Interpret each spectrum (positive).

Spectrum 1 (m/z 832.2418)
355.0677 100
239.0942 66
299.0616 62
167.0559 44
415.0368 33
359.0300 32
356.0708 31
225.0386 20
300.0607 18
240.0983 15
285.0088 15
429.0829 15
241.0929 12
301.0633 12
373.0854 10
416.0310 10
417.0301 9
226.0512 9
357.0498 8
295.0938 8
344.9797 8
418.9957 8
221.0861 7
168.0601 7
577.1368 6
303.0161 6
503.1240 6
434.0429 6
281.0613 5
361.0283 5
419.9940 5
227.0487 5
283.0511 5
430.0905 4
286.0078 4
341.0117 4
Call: Reads as siloxane background ion. It comes off at 10.2 min.

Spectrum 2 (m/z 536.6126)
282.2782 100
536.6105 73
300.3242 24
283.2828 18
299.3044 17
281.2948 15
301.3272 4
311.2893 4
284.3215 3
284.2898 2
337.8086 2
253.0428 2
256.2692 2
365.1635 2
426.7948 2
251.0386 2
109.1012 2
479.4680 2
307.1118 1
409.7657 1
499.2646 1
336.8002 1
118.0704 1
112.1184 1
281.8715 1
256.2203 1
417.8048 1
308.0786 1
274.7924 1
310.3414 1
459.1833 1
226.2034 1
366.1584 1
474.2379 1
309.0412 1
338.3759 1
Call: Tentative composition C37H78N+. Some main peaks are unassigned, so the spectrum may be mixed. It comes off at 9.4 min.

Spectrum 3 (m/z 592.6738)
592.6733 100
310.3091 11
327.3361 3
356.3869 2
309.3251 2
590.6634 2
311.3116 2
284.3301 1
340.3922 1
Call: Tentative composition C41H86N+. It comes off at 9.9 min.

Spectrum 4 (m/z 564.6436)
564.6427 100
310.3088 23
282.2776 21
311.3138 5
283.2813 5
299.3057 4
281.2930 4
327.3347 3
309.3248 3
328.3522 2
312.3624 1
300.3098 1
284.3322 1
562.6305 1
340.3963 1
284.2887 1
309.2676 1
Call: Ion formula C39H82N+; adduct and structure open. This scan alone may not settle the call. It comes off at 9.4 min.

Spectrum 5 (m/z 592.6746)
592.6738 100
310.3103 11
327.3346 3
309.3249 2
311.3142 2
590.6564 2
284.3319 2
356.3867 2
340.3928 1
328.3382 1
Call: Tentative composition C41H86N+. It comes off at 9.9 min.

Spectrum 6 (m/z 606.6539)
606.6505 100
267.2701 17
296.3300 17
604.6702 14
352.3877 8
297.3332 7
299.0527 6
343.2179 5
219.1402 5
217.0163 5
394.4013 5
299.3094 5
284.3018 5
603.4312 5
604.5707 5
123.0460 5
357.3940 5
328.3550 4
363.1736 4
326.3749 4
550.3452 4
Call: Reads as siloxane background ion. This scan alone may not settle the call. It comes off at 10.2 min.

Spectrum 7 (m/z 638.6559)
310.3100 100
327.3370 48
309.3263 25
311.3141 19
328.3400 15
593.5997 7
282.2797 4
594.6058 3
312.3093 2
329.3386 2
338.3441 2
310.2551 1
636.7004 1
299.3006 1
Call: Candidate ion formulas, none certain: C40H84N3O2+ (score 0.21, explains 70%). It comes off at 9.4 min.

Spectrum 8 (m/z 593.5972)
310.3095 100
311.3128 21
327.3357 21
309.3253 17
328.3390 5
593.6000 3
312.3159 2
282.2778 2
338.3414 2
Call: [M+H]+ of C38H76N2O2; probably CCCCCCCCCCCCCCCCCC(=O)NCCNC(=O)CCCCCCCCCCCCCCCCC or a near isomer. Class: Fatty Acyls. It comes off at 9.5 min.
Ranked candidates for C38H76N2O2 [M+H]+: CCCCCCCCCCCCCCCCCC(=O)NCCNC(=O)CCCCCCCCCCCCCCCCC 0.75; not listed 0.25
Peak formulas, by exact mass: m/z 593.6000 precursor; m/z 310.3095 C20H40NO+; m/z 309.3253 C20H41N2+

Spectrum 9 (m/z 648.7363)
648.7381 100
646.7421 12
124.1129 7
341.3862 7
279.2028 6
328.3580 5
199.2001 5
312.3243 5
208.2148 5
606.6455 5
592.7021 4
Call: Tentative composition C45H94N+. This scan alone may not settle the call. It comes off at 9.5 min.

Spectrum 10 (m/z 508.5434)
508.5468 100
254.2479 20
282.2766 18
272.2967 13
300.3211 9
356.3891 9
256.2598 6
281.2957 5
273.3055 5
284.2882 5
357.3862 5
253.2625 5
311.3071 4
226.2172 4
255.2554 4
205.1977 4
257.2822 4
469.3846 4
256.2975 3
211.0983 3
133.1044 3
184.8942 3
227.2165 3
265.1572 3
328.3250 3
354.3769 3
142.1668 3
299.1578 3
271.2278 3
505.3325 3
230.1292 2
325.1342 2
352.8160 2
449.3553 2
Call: Tentative composition C34H70NO+. It comes off at 9.6 min.

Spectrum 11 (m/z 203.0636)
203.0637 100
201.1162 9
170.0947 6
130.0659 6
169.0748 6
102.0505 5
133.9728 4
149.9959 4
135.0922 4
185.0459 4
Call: Tentative composition C11H11N2S+. This scan alone may not settle the call. It comes off at 9.9 min.

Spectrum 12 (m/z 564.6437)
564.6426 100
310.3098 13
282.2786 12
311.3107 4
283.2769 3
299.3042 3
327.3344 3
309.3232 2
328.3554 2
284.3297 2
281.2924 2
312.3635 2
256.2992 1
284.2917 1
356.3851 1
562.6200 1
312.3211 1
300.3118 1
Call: Tentative composition C39H82N+. This scan alone may not settle the call. It comes off at 9.9 min.

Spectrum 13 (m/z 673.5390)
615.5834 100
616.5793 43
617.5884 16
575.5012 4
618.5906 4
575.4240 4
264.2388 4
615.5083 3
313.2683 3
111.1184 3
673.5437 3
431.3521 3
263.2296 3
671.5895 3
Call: Reads as inorganic or metal-containing ion. It comes off at 9.5 min.

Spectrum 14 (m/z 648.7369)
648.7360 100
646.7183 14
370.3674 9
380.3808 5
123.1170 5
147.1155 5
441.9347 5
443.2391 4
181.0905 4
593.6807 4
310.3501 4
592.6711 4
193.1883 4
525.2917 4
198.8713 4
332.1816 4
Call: Tentative composition C45H94N+. This scan alone may not settle the call. It comes off at 9.6 min.

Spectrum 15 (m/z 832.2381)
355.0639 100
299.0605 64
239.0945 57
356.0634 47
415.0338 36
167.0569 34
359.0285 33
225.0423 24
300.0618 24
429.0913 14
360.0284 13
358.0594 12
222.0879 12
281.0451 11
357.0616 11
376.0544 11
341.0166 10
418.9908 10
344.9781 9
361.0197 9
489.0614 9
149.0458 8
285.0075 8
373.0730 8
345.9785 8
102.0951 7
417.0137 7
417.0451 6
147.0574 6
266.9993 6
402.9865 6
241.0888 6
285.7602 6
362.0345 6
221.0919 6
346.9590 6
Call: Reads as siloxane background ion. It comes off at 10.2 min.

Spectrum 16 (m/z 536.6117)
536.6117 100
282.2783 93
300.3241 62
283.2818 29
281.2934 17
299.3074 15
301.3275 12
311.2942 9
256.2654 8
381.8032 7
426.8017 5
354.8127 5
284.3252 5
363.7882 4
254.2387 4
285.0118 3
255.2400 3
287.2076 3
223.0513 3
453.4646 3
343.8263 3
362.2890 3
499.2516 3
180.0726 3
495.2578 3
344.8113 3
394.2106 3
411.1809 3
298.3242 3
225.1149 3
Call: Tentative composition C37H78N+. Some main peaks are unassigned, so the spectrum may be mixed. It comes off at 9.9 min.

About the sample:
Acquired on: maXis
Method: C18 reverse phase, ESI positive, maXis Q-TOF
Run type: standard
Title: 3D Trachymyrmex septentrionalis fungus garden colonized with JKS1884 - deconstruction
